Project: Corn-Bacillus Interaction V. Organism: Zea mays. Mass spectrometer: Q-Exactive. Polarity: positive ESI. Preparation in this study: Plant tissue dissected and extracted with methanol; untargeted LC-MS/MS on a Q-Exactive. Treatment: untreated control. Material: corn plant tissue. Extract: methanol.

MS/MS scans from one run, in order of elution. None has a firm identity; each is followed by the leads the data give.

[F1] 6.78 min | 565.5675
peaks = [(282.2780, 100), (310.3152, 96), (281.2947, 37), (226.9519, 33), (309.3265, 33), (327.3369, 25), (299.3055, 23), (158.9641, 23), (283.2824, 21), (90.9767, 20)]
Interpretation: [M+H]+ of C36H72N2O2; probably N-[2-(hexadecanoylamino)ethyl]octadecanamide, CCCCCCCCCCCCCCCCCC(=O)NCCNC(=O)CCCCCCCCCCCCCCC or a near isomer. This scan alone may not settle the call.
Possible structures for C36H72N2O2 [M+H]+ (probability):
70% N-[2-(hexadecanoylamino)ethyl]octadecanamide, CCCCCCCCCCCCCCCCCC(=O)NCCNC(=O)CCCCCCCCCCCCCCC
30% other
Peak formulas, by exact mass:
281.2947 C18H37N2+
282.2780 C18H36NO+
299.3055 C18H39N2O+
309.3265 C20H41N2+
327.3369 C20H43N2O+

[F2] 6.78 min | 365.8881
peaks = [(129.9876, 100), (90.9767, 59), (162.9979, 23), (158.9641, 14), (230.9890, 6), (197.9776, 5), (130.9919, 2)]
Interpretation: Reads as inorganic or metal-containing ion.

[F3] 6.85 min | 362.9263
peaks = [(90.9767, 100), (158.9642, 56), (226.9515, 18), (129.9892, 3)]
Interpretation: Probably not a sample metabolite as such: salt cluster ion, C5H5O10Na6+.

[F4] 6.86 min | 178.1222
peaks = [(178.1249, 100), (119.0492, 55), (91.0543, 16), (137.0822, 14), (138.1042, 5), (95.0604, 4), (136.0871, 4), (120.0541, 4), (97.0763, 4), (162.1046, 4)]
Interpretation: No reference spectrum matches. Formula candidates: C11H16NO+ (score 0.34, explains 46%). Precursor loses C3H9N to 119.0492.

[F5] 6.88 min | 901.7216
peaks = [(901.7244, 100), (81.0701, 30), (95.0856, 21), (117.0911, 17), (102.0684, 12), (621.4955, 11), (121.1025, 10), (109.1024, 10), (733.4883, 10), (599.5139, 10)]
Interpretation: The ion is C57H98NaO6+. This scan alone may not settle the call.

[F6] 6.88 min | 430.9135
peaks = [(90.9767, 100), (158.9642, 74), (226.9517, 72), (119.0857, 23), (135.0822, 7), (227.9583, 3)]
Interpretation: Reads as inorganic or metal-containing ion.

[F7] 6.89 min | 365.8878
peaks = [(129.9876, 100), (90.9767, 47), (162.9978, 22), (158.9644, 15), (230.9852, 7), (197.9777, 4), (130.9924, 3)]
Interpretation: Reads as inorganic or metal-containing ion.

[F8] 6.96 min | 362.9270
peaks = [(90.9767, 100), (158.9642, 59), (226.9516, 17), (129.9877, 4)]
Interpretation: Probably not a sample metabolite as such: salt cluster ion, C5H5O10Na6+.

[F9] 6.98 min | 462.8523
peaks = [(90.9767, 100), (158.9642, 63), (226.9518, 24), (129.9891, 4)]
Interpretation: Probably not a sample metabolite as such: salt cluster ion, C4H8O10Cl2Na6K+.
